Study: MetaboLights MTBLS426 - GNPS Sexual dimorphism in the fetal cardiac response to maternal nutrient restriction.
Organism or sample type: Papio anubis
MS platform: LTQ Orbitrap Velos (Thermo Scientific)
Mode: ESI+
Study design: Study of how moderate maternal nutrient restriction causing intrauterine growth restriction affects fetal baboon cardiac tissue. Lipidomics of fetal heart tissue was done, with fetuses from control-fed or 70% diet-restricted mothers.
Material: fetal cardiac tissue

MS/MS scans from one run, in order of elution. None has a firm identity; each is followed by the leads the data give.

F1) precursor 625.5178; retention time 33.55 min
[91.054, 4] C7H7+
[93.070, 4]
[95.085, 12] C7H11+
[97.101, 5] C7H13+
[105.069, 4] C8H9+
[109.101, 7] C8H13+
[117.070, 6] C9H9+
[119.086, 5] C9H11+
[123.117, 6] C9H15+
[129.070, 5] C10H9+
[131.085, 11] C10H11+
[133.102, 6] C10H13+
[145.101, 9] C11H13+
[157.101, 6] C12H13+
[159.117, 11] C12H15+
[161.096, 5] C11H13O+
[169.101, 8] C13H13+
[171.117, 5] C13H15+
[173.132, 6] C13H17+
[183.116, 5] C14H15+
[185.132, 4] C14H17+
[187.148, 4] C14H19+
[199.148, 4] C15H19+
[201.164, 8] C15H21+
[241.195, 6] C18H25+
[243.211, 5] C18H27+
[257.226, 6] C19H29+
[261.127, 3]
[267.211, 22] C20H27+
[267.269, 3]
[285.221, 25] C20H29O+
[341.247, 10] C23H33O2+
[341.305, 100] C21H41O3+
[395.313, 7] C24H43O4+
[527.384, 9]
[625.521, 52] C41H69O4+ (precursor)
ID: Best ion formula, uncertain: C41H69O4+.

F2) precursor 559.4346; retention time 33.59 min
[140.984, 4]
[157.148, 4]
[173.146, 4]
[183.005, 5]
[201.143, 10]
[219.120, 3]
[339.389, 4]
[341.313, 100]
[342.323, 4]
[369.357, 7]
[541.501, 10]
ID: Best ion formula, uncertain: C35H59O5+. A better scan would help confirm this. Some main peaks are unassigned, so the spectrum may be mixed.

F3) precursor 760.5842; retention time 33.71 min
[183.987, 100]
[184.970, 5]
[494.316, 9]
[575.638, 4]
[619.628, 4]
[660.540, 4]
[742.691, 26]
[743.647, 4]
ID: Best ion formula, uncertain: C42H83NO8P+. A better scan would help confirm this.

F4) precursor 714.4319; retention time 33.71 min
[91.054, 10] C7H7+
[95.049, 6] C6H7O+
[95.085, 17] C7H11+
[97.101, 7] C7H13+
[105.033, 28] C7H5O+
[105.070, 10] C8H9+
[107.049, 49] C7H7O+
[109.101, 12] C8H13+
[117.070, 11] C9H9+
[119.085, 11] C9H11+
[121.065, 17] C8H9O+
[123.117, 9] C9H15+
[131.086, 7] C10H11+
[133.101, 27] C10H13+
[135.118, 9] C10H15+
[143.085, 23] C11H11+
[145.065, 15] C10H9O+
[145.101, 26] C11H13+
[147.081, 17] C10H11O+
[149.060, 29] C9H9O2+
[161.096, 100] C11H13O+
[163.112, 20] C11H15O+
[171.080, 20] C12H11O+
[184.073, 52] C5H15NO4P+
[187.112, 9] C13H15O+
[189.091, 56] C12H13O2+
[215.107, 6] C14H15O2+
[263.130, 9]
[276.157, 8]
[307.154, 26] C17H23O5+
[310.311, 11] C20H40NO+
[341.305, 73] C21H41O3+
[369.297, 5]
[466.970, 5]
[530.450, 7]
[573.412, 43]
ID: Best ion formula, uncertain: C37H65NO10P+.

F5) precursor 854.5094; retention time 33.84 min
[120.966, 5]
[145.998, 4] C2H6NNaO3P+
[164.008, 20] C2H8NNaO4P+
[184.073, 100]
[276.060, 6] C8H16NNaO6P+
[330.107, 6] C12H22NNaO6P+
[341.302, 4]
[345.204, 18]
[443.254, 11]
[513.355, 5]
[515.276, 9]
[558.317, 17]
[567.403, 5]
[569.381, 37]
[570.330, 10]
[587.395, 5]
[595.397, 45]
[611.334, 12]
[613.357, 14]
[613.426, 8]
[625.408, 9]
[654.375, 11]
[667.355, 23] C33H57NaO10P+
[693.375, 18] C35H59NaO10P+
[695.484, 16]
[710.403, 10] C35H62NNaO10P+
[713.494, 24] C41H70NaO8+
[723.386, 18] C36H61NaO11P+
[730.404, 8]
[731.506, 5]
[736.416, 5] C37H64NNaO10P+
[748.417, 5]
[766.429, 17] C38H66NNaO11P+
[793.459, 9] C41H71NaO11P+
[811.470, 24] C41H73NaO12P+
[854.508, 25] C43H78NNaO12P+ (precursor)
ID: Best ion formula, uncertain: C43H78NNaO12P+. Another ion of the same compound would help confirm this.

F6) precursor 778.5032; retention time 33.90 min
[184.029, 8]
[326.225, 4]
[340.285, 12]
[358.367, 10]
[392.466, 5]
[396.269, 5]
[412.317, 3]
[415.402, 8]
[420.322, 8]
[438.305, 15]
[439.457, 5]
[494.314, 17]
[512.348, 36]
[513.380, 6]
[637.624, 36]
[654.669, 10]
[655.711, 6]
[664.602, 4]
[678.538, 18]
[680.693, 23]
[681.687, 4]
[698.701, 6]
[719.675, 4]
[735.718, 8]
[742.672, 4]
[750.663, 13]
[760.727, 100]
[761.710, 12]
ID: Best ion formula, uncertain: C43H73NO9P+. A better scan would help confirm this. Some main peaks are unassigned, so the spectrum may be mixed.

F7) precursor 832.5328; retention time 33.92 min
[95.085, 7] C7H11+
[105.070, 3]
[109.101, 3]
[117.070, 3]
[169.101, 3]
[184.073, 100] C5H15NO4P+
[185.077, 4]
[257.189, 5] C18H25O+
[267.268, 4] C18H35O+
[299.200, 10] C20H27O2+
[310.310, 4] C20H40NO+
[341.305, 61] C21H41O3+
[395.316, 12] C24H43O4+
[603.426, 5]
[639.501, 6]
[647.505, 4]
[657.508, 21]
[690.547, 5]
[691.513, 11] C41H71O8+
[745.486, 4]
ID: Best ion formula, uncertain: C43H79NO12P+.

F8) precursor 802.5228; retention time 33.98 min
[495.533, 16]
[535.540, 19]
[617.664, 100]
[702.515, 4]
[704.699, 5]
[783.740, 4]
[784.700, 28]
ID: Ion formula C42H77NO11P+; adduct and structure open. A better scan would help confirm this. Some main peaks are unassigned, so the spectrum may be mixed.

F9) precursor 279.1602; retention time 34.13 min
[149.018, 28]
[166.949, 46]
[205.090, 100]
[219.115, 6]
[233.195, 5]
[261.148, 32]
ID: Ion formula C16H23O4+; adduct and structure open. A better scan would help confirm this. Some main peaks are unassigned, so the spectrum may be mixed.

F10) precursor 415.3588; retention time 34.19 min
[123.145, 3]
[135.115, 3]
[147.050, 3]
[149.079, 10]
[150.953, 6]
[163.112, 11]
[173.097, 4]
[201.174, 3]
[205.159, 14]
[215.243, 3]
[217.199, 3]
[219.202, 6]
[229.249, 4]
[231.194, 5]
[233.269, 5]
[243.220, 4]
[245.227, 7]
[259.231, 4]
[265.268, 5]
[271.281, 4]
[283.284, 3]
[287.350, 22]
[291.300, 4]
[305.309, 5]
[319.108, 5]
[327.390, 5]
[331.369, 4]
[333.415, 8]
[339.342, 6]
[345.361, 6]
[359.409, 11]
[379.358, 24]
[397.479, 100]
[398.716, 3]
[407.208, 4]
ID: Ion formula C28H47O2+; adduct and structure open. A better scan would help confirm this. Some main peaks are unassigned, so the spectrum may be mixed.

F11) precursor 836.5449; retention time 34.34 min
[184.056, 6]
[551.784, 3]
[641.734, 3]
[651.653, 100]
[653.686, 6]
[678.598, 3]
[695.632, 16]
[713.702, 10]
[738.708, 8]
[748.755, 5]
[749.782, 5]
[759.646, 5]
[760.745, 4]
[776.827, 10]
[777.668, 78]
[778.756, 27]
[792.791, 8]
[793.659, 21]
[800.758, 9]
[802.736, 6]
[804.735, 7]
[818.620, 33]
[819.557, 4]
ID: Ion formula C46H79NO10P+; adduct and structure open. A better scan would help confirm this. Some main peaks are unassigned, so the spectrum may be mixed.

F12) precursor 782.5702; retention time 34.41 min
[183.964, 100] C2H3NO7P+
[391.310, 4]
[392.331, 5]
[544.448, 17] C31H63NO4P+
[599.590, 9]
[641.629, 30]
[722.721, 6]
[723.594, 37]
[764.574, 40]
ID: Probably PC 36:4, C44H80NO8P, as [M+H]+. A better scan would help confirm this.

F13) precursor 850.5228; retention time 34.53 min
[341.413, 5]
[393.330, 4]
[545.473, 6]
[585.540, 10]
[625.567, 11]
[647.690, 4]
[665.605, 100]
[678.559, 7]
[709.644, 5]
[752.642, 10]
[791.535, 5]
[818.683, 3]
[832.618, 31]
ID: Best ion formula, uncertain: C46H77NO11P+. A better scan would help confirm this. Some main peaks are unassigned, so the spectrum may be mixed.

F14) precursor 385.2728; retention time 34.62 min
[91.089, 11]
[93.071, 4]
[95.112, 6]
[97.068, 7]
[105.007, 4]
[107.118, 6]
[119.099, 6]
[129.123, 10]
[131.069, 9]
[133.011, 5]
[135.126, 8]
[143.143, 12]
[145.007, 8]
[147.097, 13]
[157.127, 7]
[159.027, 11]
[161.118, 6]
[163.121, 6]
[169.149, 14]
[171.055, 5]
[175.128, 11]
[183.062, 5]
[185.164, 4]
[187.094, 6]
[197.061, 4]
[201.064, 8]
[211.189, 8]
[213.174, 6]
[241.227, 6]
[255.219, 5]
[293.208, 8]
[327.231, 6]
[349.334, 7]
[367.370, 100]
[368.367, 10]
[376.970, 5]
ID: Ion formula C25H37O3+; adduct and structure open. A better scan would help confirm this. Some main peaks are unassigned, so the spectrum may be mixed.

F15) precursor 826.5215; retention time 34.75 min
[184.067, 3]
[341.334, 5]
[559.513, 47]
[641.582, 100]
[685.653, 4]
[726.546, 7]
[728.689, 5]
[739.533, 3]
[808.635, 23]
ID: Ion formula C44H77NO11P+; adduct and structure open. A better scan would help confirm this.

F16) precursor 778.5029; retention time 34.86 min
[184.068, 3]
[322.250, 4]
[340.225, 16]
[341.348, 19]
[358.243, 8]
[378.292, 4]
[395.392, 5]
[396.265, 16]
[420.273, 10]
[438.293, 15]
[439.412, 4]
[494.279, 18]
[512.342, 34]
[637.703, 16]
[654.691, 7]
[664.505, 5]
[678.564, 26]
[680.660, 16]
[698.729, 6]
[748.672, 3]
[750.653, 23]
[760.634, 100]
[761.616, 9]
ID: Best ion formula, uncertain: C43H73NO9P+. A better scan would help confirm this. Some main peaks are unassigned, so the spectrum may be mixed.
